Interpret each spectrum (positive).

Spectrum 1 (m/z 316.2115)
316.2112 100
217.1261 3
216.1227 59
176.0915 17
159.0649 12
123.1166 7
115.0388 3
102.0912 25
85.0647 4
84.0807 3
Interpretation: [M+H]+ of C16H29NO5; best candidate, uncertain: COC(=O)CCC(=O)OCCN1C(C)(C)CC(O)CC1(C)C. Confidence 0.65. Retention time: 18 s.
Ranked candidates for C16H29NO5 [M+H]+: COC(=O)CCC(=O)OCCN1C(C)(C)CC(O)CC1(C)C (0.65); C=C(CC(=O)OC)OOCCN1C(C)(C)CC(O)CC1(C)C (0.06); COC(=O)CCC(=O)OCCN1C(C)(C)CCC(O)C1(C)C (0.03); other (0.26)
Assigned peaks: 84.0807: C5H10N+; 85.0647: C5H9O+; 102.0912: C5H12NO+; 115.0388: C5H7O3+; 123.1166: C9H15+ (loss of C7H15NO5); 159.0649: C7H11O4+ (loss of C9H19NO); 176.0915: C7H14NO4+ (loss of C9H16O); 216.1227: C10H18NO4+ (loss of C6H12O); 316.2112: C16H30NO5+ precursor

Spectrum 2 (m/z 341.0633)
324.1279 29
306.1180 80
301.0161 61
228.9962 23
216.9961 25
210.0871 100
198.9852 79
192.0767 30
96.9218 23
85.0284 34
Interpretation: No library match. No confident formula. By mass alone: 85.0284 C4H5O2+. Retention time: 18 s.

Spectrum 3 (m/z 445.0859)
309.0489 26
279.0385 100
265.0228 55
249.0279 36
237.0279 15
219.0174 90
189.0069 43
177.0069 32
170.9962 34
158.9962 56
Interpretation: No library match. No confident formula. Mass differences fit C6H12O6 to 265.0228. Retention time: 18 s.

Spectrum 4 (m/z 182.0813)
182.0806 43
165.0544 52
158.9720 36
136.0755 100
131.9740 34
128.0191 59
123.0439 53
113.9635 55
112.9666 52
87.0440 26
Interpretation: [M+H]+ of C9H11NO3, probably Tyrosine, NC(Cc1ccc(O)cc1)C(=O)O. Much of the strong signal is not assigned to this ion. Retention time: 19 s.

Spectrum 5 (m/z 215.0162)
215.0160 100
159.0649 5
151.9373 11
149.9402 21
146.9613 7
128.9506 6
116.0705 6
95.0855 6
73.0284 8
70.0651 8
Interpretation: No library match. No confident formula. By mass alone: 73.0284 C3H5O2+. Retention time: 19 s.

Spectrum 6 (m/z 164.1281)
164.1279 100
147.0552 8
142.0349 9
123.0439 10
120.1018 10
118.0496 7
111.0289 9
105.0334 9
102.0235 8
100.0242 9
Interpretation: Tentative composition C7H18NO3+. A better scan would help confirm this. Retention time: 20 s.

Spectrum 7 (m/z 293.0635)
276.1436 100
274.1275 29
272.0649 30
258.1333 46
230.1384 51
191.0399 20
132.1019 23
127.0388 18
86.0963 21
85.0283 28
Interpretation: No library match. No confident formula. By mass alone: 132.1019 C6H14NO2+, 127.0388 C6H7O3+, 86.0963 C5H12N+, 85.0283 C4H5O2+. Retention time: 20 s.

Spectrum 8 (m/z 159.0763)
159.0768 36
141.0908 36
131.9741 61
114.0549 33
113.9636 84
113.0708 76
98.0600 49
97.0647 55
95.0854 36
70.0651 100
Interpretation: Ion C6H11N2O3+, likely [M+H]+ of C6H10N2O3; structure open. Retention time: 22 s.

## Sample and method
Source given for the study: built environment
MS platform: Q Exactive
Sample: surface location: MensRestroom_DoorHandle; setting: office building; material: metal surface swab; method: C18 positive ESI Q Exactive Plus; extract: 50% ethanol
Dataset: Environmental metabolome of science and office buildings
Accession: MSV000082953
